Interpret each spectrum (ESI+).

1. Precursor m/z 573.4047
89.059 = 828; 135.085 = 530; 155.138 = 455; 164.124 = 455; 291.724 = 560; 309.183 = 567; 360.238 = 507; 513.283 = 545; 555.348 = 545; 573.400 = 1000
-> Tentative composition C31H57O9+. Another ion of the same compound would help confirm this. Some main peaks are unassigned, so the spectrum may be mixed. Eluted at 399 s.

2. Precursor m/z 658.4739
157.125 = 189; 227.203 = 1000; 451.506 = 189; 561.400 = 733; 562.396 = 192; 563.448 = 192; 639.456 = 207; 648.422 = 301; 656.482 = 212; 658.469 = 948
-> Ion formula C32H68NO12+; adduct and structure open. A better scan would help confirm this. Some main peaks are unassigned, so the spectrum may be mixed. Eluted at 389 s.

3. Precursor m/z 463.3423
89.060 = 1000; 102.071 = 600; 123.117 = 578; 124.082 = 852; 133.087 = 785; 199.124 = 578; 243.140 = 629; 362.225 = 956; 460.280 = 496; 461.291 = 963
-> Tentative composition C28H47O5+. A better scan would help confirm this. Some main peaks are unassigned, so the spectrum may be mixed. Eluted at 404 s.

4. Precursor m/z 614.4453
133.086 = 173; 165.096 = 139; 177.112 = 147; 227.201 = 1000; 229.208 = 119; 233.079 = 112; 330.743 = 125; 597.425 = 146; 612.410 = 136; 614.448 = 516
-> [M+NH4]+ of C30H60O11; a weak lead is CCCCCCCCCCCC(=O)OCCOCCOCCOCCOCCOCCOCCOCCOCCO or something close to it. Eluted at 389 s.
Fragment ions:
- 133.086 C6H13O3+
- 177.112 C8H17O4+
- 227.201 C14H27O2+
- 233.079 C13H13O4+
- 597.425 C30H61O11+ (loss of NH3)
- 614.448 precursor
Ranked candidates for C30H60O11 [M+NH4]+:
- CCCCCCCCCCCC(=O)OCCOCCOCCOCCOCCOCCOCCOCCOCCO, p=55%
- not listed, p=45%

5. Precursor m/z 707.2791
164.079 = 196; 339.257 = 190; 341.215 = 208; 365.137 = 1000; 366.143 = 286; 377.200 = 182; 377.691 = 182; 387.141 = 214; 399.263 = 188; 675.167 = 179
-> Tentative composition C40H44NaO10+. Another ion of the same compound would help confirm this. Eluted at 368 s.

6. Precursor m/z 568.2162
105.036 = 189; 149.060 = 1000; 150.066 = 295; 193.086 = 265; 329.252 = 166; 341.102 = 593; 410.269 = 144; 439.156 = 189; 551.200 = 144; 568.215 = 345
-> Ranked ion formulas (unconfirmed): C29H40ClKN3O2S+ (score 0.55, explains 80%). The first would be C29H40ClN3O2S as [M+K]+. Assuming C29H40ClKN3O2S+: main product ions: 329.252 C19H37O2S+, 149.060 C9H9O2+. Eluted at 372 s.

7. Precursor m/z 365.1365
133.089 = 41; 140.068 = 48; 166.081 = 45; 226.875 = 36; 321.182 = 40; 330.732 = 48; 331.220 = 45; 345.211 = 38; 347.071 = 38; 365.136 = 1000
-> Ion formula C20H22NaO5+; adduct and structure open. Another ion of the same compound would help confirm this. Eluted at 366 s.

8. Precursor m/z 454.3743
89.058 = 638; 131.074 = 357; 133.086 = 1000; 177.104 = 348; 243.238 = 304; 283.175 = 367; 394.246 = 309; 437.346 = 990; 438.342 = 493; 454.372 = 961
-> Ion formula C23H52NO7+; adduct and structure open. A better scan would help confirm this. Eluted at 389 s.

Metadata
Sample origin: Homo sapiens
Mass spectrometer: maXis
Sample metadata: clinical group: healthy; treatment: common beauty products applied; time: week 6.5; method: C18 positive ESI, maXis Q-TOF; material: skin swab, Arm
Project: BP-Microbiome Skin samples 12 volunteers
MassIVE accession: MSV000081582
